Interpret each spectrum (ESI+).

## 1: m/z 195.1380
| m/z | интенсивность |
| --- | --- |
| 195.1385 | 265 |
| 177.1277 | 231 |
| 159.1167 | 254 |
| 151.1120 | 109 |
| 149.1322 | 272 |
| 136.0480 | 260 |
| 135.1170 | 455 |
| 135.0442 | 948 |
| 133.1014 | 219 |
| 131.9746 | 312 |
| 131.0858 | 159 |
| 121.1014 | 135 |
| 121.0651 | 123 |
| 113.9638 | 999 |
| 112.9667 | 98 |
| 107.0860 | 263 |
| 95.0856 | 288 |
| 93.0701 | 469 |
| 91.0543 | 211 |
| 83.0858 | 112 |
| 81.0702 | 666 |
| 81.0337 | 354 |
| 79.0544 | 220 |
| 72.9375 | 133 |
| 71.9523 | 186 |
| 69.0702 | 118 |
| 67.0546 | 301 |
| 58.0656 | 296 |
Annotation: The ion is C12H19O2+. Observed at 4.4 min.
Peak assignments: 67.0546 = C5H7+ (C7H12O2 lost); 69.0702 = C5H9+ (C7H10O2 lost); 79.0544 = C6H7+ (C6H12O2 lost); 81.0337 = C5H5O+ (C7H14O lost); 81.0702 = C6H9+ (C6H10O2 lost); 83.0858 = C6H11+ (C6H8O2 lost); 91.0543 = C7H7+ (C5H12O2 lost); 93.0701 = C7H9+ (C5H10O2 lost); 95.0856 = C7H11+ (C5H8O2 lost); 107.0860 = C8H11+ (C4H8O2 lost); 121.0651 = C8H9O+ (C4H10O lost); 121.1014 = C9H13+ (C3H6O2 lost); 131.0858 = C10H11+ (C2H8O2 lost); 133.1014 = C10H13+ (C2H6O2 lost); 135.1170 = C10H15+ (C2H4O2 lost); 149.1322 = C11H17+ (CH2O2 lost); 151.1120 = C10H15O+ (C2H4O lost); 159.1167 = C12H15+ (2 H2O lost); 177.1277 = C12H17O+ (H2O lost); 195.1385 = C12H19O2+ precursor

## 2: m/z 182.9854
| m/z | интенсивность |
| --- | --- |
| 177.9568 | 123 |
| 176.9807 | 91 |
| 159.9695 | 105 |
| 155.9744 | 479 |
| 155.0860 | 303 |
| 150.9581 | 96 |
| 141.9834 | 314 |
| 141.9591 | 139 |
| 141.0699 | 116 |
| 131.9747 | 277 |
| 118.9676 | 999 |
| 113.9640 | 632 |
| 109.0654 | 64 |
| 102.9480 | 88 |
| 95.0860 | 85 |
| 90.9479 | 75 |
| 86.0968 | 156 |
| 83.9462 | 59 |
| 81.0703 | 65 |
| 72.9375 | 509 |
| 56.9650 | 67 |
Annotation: Likely inorganic or metal-containing ion. Observed at 4.4 min.

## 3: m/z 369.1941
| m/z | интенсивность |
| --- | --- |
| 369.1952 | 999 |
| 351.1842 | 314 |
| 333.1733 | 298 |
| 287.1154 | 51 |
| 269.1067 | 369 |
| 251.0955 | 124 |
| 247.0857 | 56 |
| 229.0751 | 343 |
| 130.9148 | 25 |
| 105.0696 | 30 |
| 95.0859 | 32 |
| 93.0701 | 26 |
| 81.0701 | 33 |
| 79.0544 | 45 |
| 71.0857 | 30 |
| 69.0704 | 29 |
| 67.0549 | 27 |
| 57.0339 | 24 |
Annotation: Tentative formulas, best first: C16H33O7S+ 0.88; C16H35O5P2+ 0.10. The first would be C16H32O7S as [M+H]+. Under C16H33O7S+: peaks explained: 351.1842 C16H31O6S+, 333.1733 C16H29O5S+, 287.1154 C10H23O7S+, 269.1067 C10H21O6S+, 251.0955 C10H19O5S+, 229.0751 C7H17O6S+, 105.0696 C8H9+, 95.0859 C7H11+, 93.0701 C7H9+, 81.0701 C6H9+, 79.0544 C6H7+, 71.0857 C5H11+, 69.0704 C5H9+, 67.0549 C5H7+, 57.0339 C3H5O+. Losses from the precursor: H2O to 351.1842, 2 H2O to 333.1733. Observed at 4.4 min.

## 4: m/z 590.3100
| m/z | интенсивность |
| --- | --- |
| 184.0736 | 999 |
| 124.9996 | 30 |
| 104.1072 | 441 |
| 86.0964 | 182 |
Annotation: Tentative composition C28H49NO10P+. Observed at 4.4 min.
Peak assignments: 86.0964 = C5H12N+; 104.1072 = C5H14NO+; 184.0736 = C5H15NO4P+

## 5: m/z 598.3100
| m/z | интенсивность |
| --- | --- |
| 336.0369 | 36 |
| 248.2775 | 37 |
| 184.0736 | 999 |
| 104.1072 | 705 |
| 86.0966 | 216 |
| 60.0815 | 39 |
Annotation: Tentative composition C28H50NNaO9P+. Another ion of the same compound would help confirm this. Observed at 4.5 min.
Peak assignments: 86.0966 = C5H12N+; 104.1072 = C5H14NO+

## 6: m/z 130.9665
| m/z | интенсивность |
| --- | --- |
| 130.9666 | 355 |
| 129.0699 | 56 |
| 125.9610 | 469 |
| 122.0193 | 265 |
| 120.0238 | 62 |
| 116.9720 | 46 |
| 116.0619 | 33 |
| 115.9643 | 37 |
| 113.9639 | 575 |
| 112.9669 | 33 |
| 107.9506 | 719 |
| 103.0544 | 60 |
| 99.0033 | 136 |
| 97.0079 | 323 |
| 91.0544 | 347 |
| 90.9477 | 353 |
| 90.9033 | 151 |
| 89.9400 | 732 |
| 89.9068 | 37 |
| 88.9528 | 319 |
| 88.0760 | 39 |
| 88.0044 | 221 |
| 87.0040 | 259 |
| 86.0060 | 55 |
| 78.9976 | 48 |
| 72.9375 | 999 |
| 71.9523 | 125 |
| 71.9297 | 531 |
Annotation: Probably not a sample metabolite as such: iron adduct ion, FeC2H5NO2+. Observed at 4.5 min.

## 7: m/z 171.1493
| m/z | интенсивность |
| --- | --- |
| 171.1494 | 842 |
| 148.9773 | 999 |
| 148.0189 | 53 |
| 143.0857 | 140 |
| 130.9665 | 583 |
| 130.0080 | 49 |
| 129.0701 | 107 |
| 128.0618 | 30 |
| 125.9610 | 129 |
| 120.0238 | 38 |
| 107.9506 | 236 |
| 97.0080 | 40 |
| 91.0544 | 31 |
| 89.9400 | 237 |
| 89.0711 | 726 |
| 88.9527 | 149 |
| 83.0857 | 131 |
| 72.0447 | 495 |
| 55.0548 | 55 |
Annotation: Tentative composition C9H19N2O+. Much of the strong signal is not assigned to this ion. Observed at 4.5 min.

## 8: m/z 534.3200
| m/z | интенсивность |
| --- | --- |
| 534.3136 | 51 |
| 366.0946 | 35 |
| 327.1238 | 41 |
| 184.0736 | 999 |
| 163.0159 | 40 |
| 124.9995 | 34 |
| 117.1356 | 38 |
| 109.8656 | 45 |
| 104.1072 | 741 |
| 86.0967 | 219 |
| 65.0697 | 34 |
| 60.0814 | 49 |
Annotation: Likely the lipid PC 18:2 (C26H48NO8P, [M+H]+). Observed at 4.5 min.
Peak assignments: 60.0814 = C3H10N+; 86.0967 = C5H12N+; 104.1072 = C5H14NO+; 163.0159 = C5H8O4P+; 184.0736 = C5H15NO4P+; 534.3136 = C26H49NO8P+ precursor

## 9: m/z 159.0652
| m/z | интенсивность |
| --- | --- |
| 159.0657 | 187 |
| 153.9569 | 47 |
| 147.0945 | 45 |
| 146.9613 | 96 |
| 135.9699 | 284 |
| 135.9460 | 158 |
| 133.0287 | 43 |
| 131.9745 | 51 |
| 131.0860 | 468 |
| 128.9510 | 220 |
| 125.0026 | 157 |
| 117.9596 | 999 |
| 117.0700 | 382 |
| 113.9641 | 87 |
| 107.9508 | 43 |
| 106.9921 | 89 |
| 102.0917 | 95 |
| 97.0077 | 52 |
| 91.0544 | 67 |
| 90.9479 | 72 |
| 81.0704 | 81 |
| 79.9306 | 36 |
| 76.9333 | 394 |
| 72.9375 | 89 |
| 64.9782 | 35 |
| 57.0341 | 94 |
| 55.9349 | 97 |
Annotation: Tentative composition C7H11O4+. A better scan would help confirm this. Much of the strong signal is not assigned to this ion. Observed at 4.5 min.

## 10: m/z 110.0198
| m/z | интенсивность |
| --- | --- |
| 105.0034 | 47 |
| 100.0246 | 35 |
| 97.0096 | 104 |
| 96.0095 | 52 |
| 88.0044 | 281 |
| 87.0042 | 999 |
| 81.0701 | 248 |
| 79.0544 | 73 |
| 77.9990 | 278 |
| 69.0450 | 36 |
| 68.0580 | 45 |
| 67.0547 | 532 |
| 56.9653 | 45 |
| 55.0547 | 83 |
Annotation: Probably not a sample metabolite as such: magnesium adduct ion, MgC2H4N3O+. A better scan would help confirm this. Observed at 4.5 min.

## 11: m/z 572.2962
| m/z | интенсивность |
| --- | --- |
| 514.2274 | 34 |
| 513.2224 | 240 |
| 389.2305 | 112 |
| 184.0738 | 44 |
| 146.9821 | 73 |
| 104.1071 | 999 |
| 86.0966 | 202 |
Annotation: Tentative composition C26H48NNaO9P+. Observed at 4.6 min.
Peak assignments: 86.0966 = C5H12N+; 104.1071 = C5H14NO+; 146.9821 = C2H5NaO4P+; 513.2224 = C23H39NaO9P+ (C3H9N lost)

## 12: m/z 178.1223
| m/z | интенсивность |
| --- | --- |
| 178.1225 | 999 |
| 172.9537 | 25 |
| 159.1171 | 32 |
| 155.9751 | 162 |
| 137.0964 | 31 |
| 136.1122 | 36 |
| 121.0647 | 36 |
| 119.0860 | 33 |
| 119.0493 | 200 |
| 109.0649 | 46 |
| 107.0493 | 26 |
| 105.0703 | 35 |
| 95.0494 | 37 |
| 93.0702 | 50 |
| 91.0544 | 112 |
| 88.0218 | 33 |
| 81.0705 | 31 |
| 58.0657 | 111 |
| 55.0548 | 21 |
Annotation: The ion is C11H16NO+. A better scan would help confirm this. Observed at 4.6 min.
Possible structures for C11H16NO [M]+ (probability): (2-formylphenyl)methyl-trimethylazanium, C[N+](C)(C)Cc1ccccc1C=O 23%; (3-formylphenyl)methyl-trimethylazanium, C[N+](C)(C)Cc1cccc(C=O)c1 4%; something else 73%
Peak assignments: 55.0548 = C4H7+ (C7H9NO lost); 58.0657 = C3H8N+ (C8H8O lost); 81.0705 = C6H9+ (C5H7NO lost); 91.0544 = C7H7+ (C4H9NO lost); 93.0702 = C7H9+ (C4H7NO lost); 95.0494 = C6H7O+ (C5H9N lost); 105.0703 = C8H9+ (C3H7NO lost); 107.0493 = C7H7O+ (C4H9N lost); 109.0649 = C7H9O+ (C4H7N lost); 119.0493 = C8H7O+ (C3H9N lost); 119.0860 = C9H11+ (C2H5NO lost); 121.0647 = C8H9O+ (C3H7N lost); 136.1122 = C9H14N+ (C2H2O lost); 137.0964 = C9H13O+ (C2H3N lost); 178.1225 = C11H16NO+ precursor

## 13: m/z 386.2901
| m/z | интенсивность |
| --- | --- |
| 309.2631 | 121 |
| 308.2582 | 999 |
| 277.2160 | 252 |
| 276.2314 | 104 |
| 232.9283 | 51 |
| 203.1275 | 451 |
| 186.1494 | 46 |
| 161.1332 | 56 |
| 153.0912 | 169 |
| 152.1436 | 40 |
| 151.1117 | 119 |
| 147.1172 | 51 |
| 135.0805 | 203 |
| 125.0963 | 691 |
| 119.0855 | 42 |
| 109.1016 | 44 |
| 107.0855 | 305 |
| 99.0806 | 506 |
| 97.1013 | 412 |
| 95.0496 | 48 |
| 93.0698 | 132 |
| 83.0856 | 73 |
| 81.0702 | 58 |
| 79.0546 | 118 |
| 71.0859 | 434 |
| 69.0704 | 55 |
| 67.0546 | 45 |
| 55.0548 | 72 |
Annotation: Tentative composition C21H40NO5+. Another ion of the same compound would help confirm this. Observed at 4.7 min.
Peak assignments: 55.0548 = C4H7+; 67.0546 = C5H7+; 69.0704 = C5H9+; 71.0859 = C5H11+; 79.0546 = C6H7+; 81.0702 = C6H9+; 83.0856 = C6H11+; 93.0698 = C7H9+; 95.0496 = C6H7O+; 97.1013 = C7H13+; 99.0806 = C6H11O+; 107.0855 = C8H11+; 109.1016 = C8H13+; 119.0855 = C9H11+; 125.0963 = C8H13O+; 135.0805 = C9H11O+; 147.1172 = C11H15+; 151.1117 = C10H15O+; 152.1436 = C10H18N+; 153.0912 = C9H13O2+; 161.1332 = C12H17+; 186.1494 = C10H20NO2+; 203.1275 = C10H19O4+ (C11H21NO lost); 276.2314 = C18H30NO+ (C3H10O4 lost); 277.2160 = C18H29O2+ (C3H11NO3 lost); 308.2582 = C19H34NO2+ (C2H6O3 lost)

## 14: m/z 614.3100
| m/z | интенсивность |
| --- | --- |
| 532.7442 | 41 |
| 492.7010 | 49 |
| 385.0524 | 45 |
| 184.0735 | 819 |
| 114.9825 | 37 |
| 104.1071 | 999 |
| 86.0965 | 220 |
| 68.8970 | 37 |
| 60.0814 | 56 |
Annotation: Tentative composition C30H49NO10P+. Observed at 4.7 min.
Peak assignments: 60.0814 = C3H10N+; 86.0965 = C5H12N+; 104.1071 = C5H14NO+; 184.0735 = C5H15NO4P+

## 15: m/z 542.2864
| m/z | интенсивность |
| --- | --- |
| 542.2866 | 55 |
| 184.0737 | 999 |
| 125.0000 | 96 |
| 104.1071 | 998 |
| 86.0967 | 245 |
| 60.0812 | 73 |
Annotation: Tentative formulas, best first: C27H45NO8P+ 0.20. Small ions: 104.1071 C5H14NO+, 86.0967 C5H12N+, 60.0812 C3H10N+. Observed at 4.7 min.

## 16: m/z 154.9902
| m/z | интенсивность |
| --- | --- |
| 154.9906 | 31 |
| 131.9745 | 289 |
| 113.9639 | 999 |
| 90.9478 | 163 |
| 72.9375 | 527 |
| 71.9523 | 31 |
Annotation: Likely inorganic or metal-containing ion. Observed at 4.7 min.

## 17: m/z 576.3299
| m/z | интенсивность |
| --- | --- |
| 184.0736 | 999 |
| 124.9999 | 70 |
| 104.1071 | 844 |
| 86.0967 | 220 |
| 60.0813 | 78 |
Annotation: C28H51NO9P+; most likely C28H50NO9P as [M+H]+. No structure assigned. Observed at 4.7 min.
Peak assignments: 60.0813 = C3H10N+; 86.0967 = C5H12N+; 104.1071 = C5H14NO+; 124.9999 = C2H6O4P+; 184.0736 = C5H15NO4P+

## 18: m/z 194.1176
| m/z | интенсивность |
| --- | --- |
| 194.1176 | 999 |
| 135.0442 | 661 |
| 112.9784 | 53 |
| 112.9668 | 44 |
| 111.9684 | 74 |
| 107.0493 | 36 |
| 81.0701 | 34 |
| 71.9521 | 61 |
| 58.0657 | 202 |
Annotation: C11H16NO2+; most likely C11H16NO2 as [M]+. No structure assigned. Observed at 4.7 min.
Possible structures for C11H16NO2 [M]+ (probability): (4-carboxyphenyl)methyl-trimethylazanium, C[N+](C)(C)Cc1ccc(C(=O)O)cc1 48%; (3-carboxyphenyl)methyl-trimethylazanium, C[N+](C)(C)Cc1cccc(C(=O)O)c1 3%; something else 49%
Peak assignments: 58.0657 = C3H8N+ (C8H8O2 lost); 81.0701 = C6H9+ (C5H7NO2 lost); 107.0493 = C7H7O+ (C4H9NO lost); 135.0442 = C8H7O2+ (C3H9N lost); 194.1176 = C11H16NO2+ precursor

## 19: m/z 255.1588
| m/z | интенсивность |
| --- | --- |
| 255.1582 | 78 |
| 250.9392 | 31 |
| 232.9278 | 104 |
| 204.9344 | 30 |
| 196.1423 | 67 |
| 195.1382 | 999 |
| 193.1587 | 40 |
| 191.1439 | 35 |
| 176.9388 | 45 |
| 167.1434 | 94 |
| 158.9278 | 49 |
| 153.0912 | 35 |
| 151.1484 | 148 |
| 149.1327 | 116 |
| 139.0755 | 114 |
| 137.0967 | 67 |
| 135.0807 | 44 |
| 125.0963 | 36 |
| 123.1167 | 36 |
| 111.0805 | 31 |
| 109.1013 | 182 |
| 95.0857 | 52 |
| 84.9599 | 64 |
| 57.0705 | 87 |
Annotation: C14H23O4+; most likely C14H22O4 as [M+H]+. No structure assigned. Observed at 4.8 min.
Peak assignments: 57.0705 = C4H9+ (C10H14O4 lost); 95.0857 = C7H11+ (C7H12O4 lost); 109.1013 = C8H13+ (C6H10O4 lost); 135.0807 = C9H11O+ (C5H12O3 lost); 137.0967 = C9H13O+ (C5H10O3 lost); 139.0755 = C8H11O2+ (C6H12O2 lost); 149.1327 = C11H17+ (C3H6O4 lost); 151.1484 = C11H19+ (C3H4O4 lost); 167.1434 = C11H19O+ (C3H4O3 lost); 195.1382 = C12H19O2+ (C2H4O2 lost); 255.1582 = C14H23O4+ precursor

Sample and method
Species: Mus musculus
Instrument: Q Exactive
Preparation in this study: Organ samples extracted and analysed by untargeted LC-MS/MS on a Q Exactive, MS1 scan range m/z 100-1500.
Sample metadata: sex: female
Data set: ABX 3D Mouse Plates 22-28
